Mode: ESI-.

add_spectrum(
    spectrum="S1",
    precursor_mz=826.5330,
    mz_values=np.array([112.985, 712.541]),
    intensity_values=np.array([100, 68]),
    assignment=["C2H2NaO4-", ""]
)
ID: Composition C42H77NNaO13-; not identified further. This ion alone may not settle the call. (p = 0.95). tR 630 s. Energy setting: 30.

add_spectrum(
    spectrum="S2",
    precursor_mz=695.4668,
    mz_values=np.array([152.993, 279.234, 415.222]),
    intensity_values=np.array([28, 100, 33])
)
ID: Composition C39H68O8P-; not identified further. A better scan would help confirm this. tR 630 s. Energy setting: 30.

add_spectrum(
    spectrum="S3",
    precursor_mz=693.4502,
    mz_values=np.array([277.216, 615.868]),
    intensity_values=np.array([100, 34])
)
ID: Probably PA 34:2, C37H69O8P, as [M+Na-2H]-. This ion alone may not settle the call. (p = 0.82). tR 631 s. Energy setting: 30.

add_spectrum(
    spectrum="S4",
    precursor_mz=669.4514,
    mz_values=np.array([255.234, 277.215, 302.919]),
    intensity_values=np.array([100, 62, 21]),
    assignment=["C16H31O2-", "", ""]
)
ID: Likely formula C37H67O8P ([M-H]-, ion C37H66O8P-). Likely class: Glycerophospholipids. A better scan would help confirm this. (p = 0.93). tR 633 s. Energy setting: 30.

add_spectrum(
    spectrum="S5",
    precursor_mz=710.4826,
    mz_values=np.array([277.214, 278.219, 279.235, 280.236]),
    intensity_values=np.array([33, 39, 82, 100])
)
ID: Composition C40H70O8P-; not identified further. What was isolated is the M+1 isotope of that ion. tR 633 s. Energy setting: 30.

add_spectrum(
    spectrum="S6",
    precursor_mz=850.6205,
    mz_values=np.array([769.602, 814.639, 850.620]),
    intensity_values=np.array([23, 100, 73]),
    assignment=["", "C46H88NO10- (loss of HCl)", "C46H89ClNO10- precursor"]
)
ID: Tentatively the lipid HexCer 40:1;O4 (C46H89NO10, [M+Cl]-). This ion alone may not settle the call. (p = 0.62). tR 635 s. Energy setting: 30.

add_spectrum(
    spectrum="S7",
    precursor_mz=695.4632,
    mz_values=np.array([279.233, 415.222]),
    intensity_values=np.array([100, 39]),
    assignment=["C18H31O2-", ""]
)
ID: Composition C39H68O8P-; not identified further. Likely class: Glycerophospholipids. (p = 0.99). tR 635 s. Energy setting: 30.

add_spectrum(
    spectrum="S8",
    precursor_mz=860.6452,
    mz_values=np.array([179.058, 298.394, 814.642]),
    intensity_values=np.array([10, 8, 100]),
    assignment=["C9H9NO3-•", "", "C46H88NO10- (loss of CH2O2)"]
)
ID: Composition C47H90NO12-; not identified further. (p = 1.00). tR 638 s. Energy setting: 30.

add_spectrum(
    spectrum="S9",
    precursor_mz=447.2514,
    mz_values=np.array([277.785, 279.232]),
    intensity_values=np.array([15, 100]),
    assignment=["", "C18H31O2- (loss of C4H9O5P)"]
)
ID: Tentatively CCCCCC=CCC=CCCCCCCCC(=O)OCC(O)COP(=O)(O)OC or a related isomer (C22H41O7P, [M-H]-). A better scan would help confirm this. (p = 0.50). tR 638 s. Energy setting: 30.
Candidates for C22H41O7P [M-H]-, with the chance of each: CCCCCC=CCC=CCCCCCCCC(=O)OCC(O)COP(=O)(O)OC, p=50% | CCCCCC=CCC=CCCCCCCCC(=O)OC(CO)COP(=O)(O)OC (in silico), p=5% | something else, p=45%

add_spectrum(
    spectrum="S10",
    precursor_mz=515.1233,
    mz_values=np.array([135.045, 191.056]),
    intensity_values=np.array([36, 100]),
    assignment=["C8H7O2-", "C7H11O6-"]
)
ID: [M-H]- of C25H24O12; probably Isochlorogenic acid A, O=C(C=Cc1ccc(O)c(O)c1)OC1CC(O)(C(=O)O)CC(OC(=O)C=Cc2ccc(O)c(O)c2)C1O or a near isomer. A better scan would help confirm this. (p = 0.75). tR 638 s. Energy setting: 30.
Candidates for C25H24O12 [M-H]-, with the chance of each: Isochlorogenic acid A, O=C(C=Cc1ccc(O)c(O)c1)OC1CC(O)(C(=O)O)CC(OC(=O)C=Cc2ccc(O)c(O)c2)C1O, p=29% | 3,4-di-O-caffeoylquinic acid, O=C(C=Cc1ccc(O)c(O)c1)OC1CC(O)(C(=O)O)CC(O)C1OC(=O)C=Cc1ccc(O)c(O)c1, p=18% | Cynarin, O=C(C=Cc1ccc(O)c(O)c1)OC1CC(OC(=O)C=Cc2ccc(O)c(O)c2)(C(=O)O)CC(O)C1O, p=15% | 1,4-Dicaffeoylquinic acid, O=C(C=Cc1ccc(O)c(O)c1)OC1C(O)CC(OC(=O)C=Cc2ccc(O)c(O)c2)(C(=O)O)CC1O, p=8% | O=C(C=Cc1ccc(O)c(O)c1)OC1CC(OC(=O)C=Cc2ccc(O)c(O)c2)C(O)C(O)(C(=O)O)C1, p=5% | something else, p=25%

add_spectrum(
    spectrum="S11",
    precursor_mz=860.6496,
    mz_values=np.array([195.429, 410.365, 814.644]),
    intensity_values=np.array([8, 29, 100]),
    assignment=["", "C25H48NO3-", "C46H88NO10- (loss of CH2O2)"]
)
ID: Composition C47H90NO12-; not identified further. Likely class: Sphingolipids. (p = 1.00). tR 639 s. Energy setting: 30.

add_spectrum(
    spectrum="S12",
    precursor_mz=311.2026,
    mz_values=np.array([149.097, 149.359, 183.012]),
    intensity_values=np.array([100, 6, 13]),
    assignment=["C10H13O- (loss of C11H14O)", "", ""]
)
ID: Likely formula C21H28O2 ([M-H]-, ion C21H27O2-). (p = 0.78). tR 640 s. Energy setting: 30.
Candidates for C21H28O2 [M-H]-, with the chance of each: 2-[(3,5-diethyl-2-hydroxyphenyl)methyl]-4,6-diethylphenol, CCc1cc(CC)c(O)c(Cc2cc(CC)cc(CC)c2O)c1, p=10% | Cc1cc(Cc2cc(C)c(C(C)C)cc2O)c(O)cc1C(C)C, p=7% | 2-tert-butyl-6-[(3-tert-butyl-2-hydroxyphenyl)methyl]phenol, CC(C)(C)c1cccc(Cc2cccc(C(C)(C)C)c2O)c1O, p=6% | 4-tert-butyl-2-[(5-tert-butyl-2-hydroxyphenyl)methyl]phenol, CC(C)(C)c1ccc(O)c(Cc2cc(C(C)(C)C)ccc2O)c1, p=6% | something else, p=71%

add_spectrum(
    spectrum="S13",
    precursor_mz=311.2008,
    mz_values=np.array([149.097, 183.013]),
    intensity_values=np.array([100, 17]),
    assignment=["C10H13O- (loss of C11H14O)", ""]
)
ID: Likely formula C21H28O2 ([M-H]-, ion C21H27O2-). Likely class: Benzene and substituted derivatives. (p = 0.78). tR 640 s. Energy setting: 30.
Candidates for C21H28O2 [M-H]-, with the chance of each: 2-[(3,5-diethyl-2-hydroxyphenyl)methyl]-4,6-diethylphenol, CCc1cc(CC)c(O)c(Cc2cc(CC)cc(CC)c2O)c1, p=10% | Cc1cc(Cc2cc(C)c(C(C)C)cc2O)c(O)cc1C(C)C, p=7% | 2-tert-butyl-6-[(3-tert-butyl-2-hydroxyphenyl)methyl]phenol, CC(C)(C)c1cccc(Cc2cccc(C(C)(C)C)c2O)c1O, p=6% | 4-tert-butyl-2-[(5-tert-butyl-2-hydroxyphenyl)methyl]phenol, CC(C)(C)c1ccc(O)c(Cc2cc(C(C)(C)C)ccc2O)c1, p=6% | something else, p=71%

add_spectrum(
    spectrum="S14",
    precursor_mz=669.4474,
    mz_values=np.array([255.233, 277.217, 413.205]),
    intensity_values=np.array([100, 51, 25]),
    assignment=["C16H31O2-", "C18H29O2-", ""]
)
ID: Composition C37H66O8P-; not identified further. Likely class: Glycerophospholipids. A better scan would help confirm this. (p = 0.93). tR 643 s. Energy setting: 30.

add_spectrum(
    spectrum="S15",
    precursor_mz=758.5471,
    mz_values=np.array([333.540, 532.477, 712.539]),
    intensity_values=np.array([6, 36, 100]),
    assignment=["", "", "C40H74NO9- (loss of CH2O2)"]
)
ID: Composition C41H76NO11-; not identified further. Likely class: Sphingolipids. (p = 1.00). tR 646 s. Energy setting: 30.

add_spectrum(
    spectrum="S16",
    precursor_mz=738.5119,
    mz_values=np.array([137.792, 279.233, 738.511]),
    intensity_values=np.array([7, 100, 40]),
    assignment=["", "C18H31O2-", "C41H73NO8P- precursor"]
)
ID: Probably PE 36:4, C41H74NO8P, as [M-H]-. A better scan would help confirm this. (p = 0.75). tR 648 s. Energy setting: 30.

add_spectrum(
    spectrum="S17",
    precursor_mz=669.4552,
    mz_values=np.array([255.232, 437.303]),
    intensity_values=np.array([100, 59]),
    assignment=["C16H31O2-", ""]
)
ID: Tentative composition C44H61O5-. (p = 0.51). tR 648 s. Energy setting: 30.

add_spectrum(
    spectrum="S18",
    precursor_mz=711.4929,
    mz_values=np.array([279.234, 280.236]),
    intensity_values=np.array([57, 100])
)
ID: Tentative composition C40H70O8P-. What was isolated is the M+2 isotope of that ion. tR 649 s. Energy setting: 30.

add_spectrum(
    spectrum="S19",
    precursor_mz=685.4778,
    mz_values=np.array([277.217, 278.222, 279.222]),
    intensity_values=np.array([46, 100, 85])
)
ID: Tentative composition C38H68O8P-. What was isolated is the M+2 isotope of that ion. tR 649 s. Energy setting: 30.

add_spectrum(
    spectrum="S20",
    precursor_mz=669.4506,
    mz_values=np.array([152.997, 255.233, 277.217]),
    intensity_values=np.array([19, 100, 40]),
    assignment=["", "C16H31O2-", "C18H29O2-"]
)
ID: Likely formula C37H67O8P ([M-H]-, ion C37H66O8P-). Likely class: Glycerophospholipids. (p = 0.99). tR 654 s. Energy setting: 30.

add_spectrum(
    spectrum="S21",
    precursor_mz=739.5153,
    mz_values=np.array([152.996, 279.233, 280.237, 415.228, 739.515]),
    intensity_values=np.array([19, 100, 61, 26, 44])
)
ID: Probably PE 36:4, C41H74NO8P, as [M-H]-. What was isolated is the M+1 isotope of that ion. (p = 0.71). tR 654 s. Energy setting: 30.

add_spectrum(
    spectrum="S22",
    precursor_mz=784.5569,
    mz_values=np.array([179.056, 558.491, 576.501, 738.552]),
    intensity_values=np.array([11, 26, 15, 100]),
    assignment=["C6H11O6-", "C36H64NO3-", "C36H66NO4-", "C42H76NO9- (loss of CH2O2)"]
)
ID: Tentative composition C43H78NO11-. A better scan would help confirm this. (p = 0.84). tR 655 s. Energy setting: 30.

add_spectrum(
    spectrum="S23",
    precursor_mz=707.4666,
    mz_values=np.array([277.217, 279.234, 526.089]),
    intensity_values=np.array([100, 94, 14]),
    assignment=["C18H29O2-", "C18H31O2-", ""]
)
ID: [M-H]- of C40H69O8P; probably CCC=CCC=CCC=CCCCCCCCC(=O)OC(COC(=O)CCCCCCCC=CCC=CCCCCC)COP(=O)(O)OC or a near isomer. Likely class: Glycerophospholipids. (p = 0.81). tR 656 s. Energy setting: 30.
Candidates for C40H69O8P [M-H]-, with the chance of each: CCC=CCC=CCC=CCCCCCCCC(=O)OC(COC(=O)CCCCCCCC=CCC=CCCCCC)COP(=O)(O)OC, p=25% | CCC=CCC=CCC=CCCCCCCCC(=O)OC(COC(=O)CCCCCCCC=CCC=CCCCC)COP(=O)(O)OCC, p=3% | something else, p=72%

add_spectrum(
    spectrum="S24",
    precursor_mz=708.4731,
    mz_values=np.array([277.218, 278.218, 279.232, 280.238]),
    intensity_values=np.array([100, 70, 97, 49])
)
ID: Likely formula C40H69O8P ([M-H]-, ion C40H68O8P-). Likely class: Glycerophospholipids. What was isolated is the M+1 isotope of that ion. (p = 0.92). tR 659 s. Energy setting: 30.

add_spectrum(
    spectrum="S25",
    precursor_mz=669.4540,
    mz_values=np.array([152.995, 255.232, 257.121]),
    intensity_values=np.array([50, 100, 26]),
    assignment=["C3H6O5P-", "C16H31O2-", ""]
)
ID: Likely formula C37H67O8P ([M-H]-, ion C37H66O8P-). A better scan would help confirm this. (p = 0.77). tR 659 s. Energy setting: 30.

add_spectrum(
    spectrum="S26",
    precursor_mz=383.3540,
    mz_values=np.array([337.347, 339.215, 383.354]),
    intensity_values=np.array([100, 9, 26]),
    assignment=["C23H45O- (loss of CH2O2)", "", "C24H47O3- precursor"]
)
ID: Composition C24H47O3-; not identified further. Likely class: Fatty Acyls. A better scan would help confirm this. (p = 0.98). tR 661 s. Energy setting: 30.

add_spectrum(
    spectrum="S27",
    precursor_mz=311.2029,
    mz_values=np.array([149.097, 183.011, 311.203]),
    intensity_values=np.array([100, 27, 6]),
    assignment=["C10H13O- (loss of C11H14O)", "", "C21H27O2- precursor"]
)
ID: Likely formula C21H28O2 ([M-H]-, ion C21H27O2-). Likely class: Benzene and substituted derivatives. (p = 0.78). tR 661 s. Energy setting: 30.
Candidates for C21H28O2 [M-H]-, with the chance of each: 2-[(3,5-diethyl-2-hydroxyphenyl)methyl]-4,6-diethylphenol, CCc1cc(CC)c(O)c(Cc2cc(CC)cc(CC)c2O)c1, p=10% | Cc1cc(Cc2cc(C)c(C(C)C)cc2O)c(O)cc1C(C)C, p=7% | 2-tert-butyl-6-[(3-tert-butyl-2-hydroxyphenyl)methyl]phenol, CC(C)(C)c1cccc(Cc2cccc(C(C)(C)C)c2O)c1O, p=6% | 4-tert-butyl-2-[(5-tert-butyl-2-hydroxyphenyl)methyl]phenol, CC(C)(C)c1ccc(O)c(Cc2cc(C(C)(C)C)ccc2O)c1, p=6% | something else, p=71%

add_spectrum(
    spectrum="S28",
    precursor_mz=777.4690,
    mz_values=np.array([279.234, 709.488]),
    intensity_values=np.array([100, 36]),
    assignment=["C18H31O2-", ""]
)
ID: Tentatively CCCCCC=CCC=CCCCCCCCC(=O)OCC(COP(=O)(O)OC)OC(=O)CCCCCCCC=CCC=CCCCCC or a related isomer (C40H71O8P, [M-H+HCOONa]-). This ion alone may not settle the call. (p = 0.67). tR 664 s. Energy setting: 30.

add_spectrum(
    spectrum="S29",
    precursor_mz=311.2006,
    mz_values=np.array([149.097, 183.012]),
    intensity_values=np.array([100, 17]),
    assignment=["C10H13O- (loss of C11H14O)", ""]
)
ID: Likely formula C21H28O2 ([M-H]-, ion C21H27O2-). Likely class: Benzene and substituted derivatives. (p = 0.78). tR 664 s. Energy setting: 30.
Candidates for C21H28O2 [M-H]-, with the chance of each: 2-[(3,5-diethyl-2-hydroxyphenyl)methyl]-4,6-diethylphenol, CCc1cc(CC)c(O)c(Cc2cc(CC)cc(CC)c2O)c1, p=10% | Cc1cc(Cc2cc(C)c(C(C)C)cc2O)c(O)cc1C(C)C, p=7% | 2-tert-butyl-6-[(3-tert-butyl-2-hydroxyphenyl)methyl]phenol, CC(C)(C)c1cccc(Cc2cccc(C(C)(C)C)c2O)c1O, p=6% | 4-tert-butyl-2-[(5-tert-butyl-2-hydroxyphenyl)methyl]phenol, CC(C)(C)c1ccc(O)c(Cc2cc(C(C)(C)C)ccc2O)c1, p=6% | something else, p=71%

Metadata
Species: Ipomoea batatas
Acquired on: Shimadzu LCMS-9030
Preparation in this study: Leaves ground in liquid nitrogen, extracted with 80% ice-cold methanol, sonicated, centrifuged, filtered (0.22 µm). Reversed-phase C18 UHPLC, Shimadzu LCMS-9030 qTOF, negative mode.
Study design: Leaf metabolite profiles of four sweet potato cultivars grown in a randomized block trial in South Africa were compared by untargeted LC-MS. The aim was to find biochemical differences between cultivars.
Extract: 80% methanol
Method: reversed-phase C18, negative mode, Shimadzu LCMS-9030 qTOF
Material: leaves
Strain: Atacama
Project: Metabolomic profiles of sweet potato (Ipomoea batatas) cultivars: Insights into biochemical differences
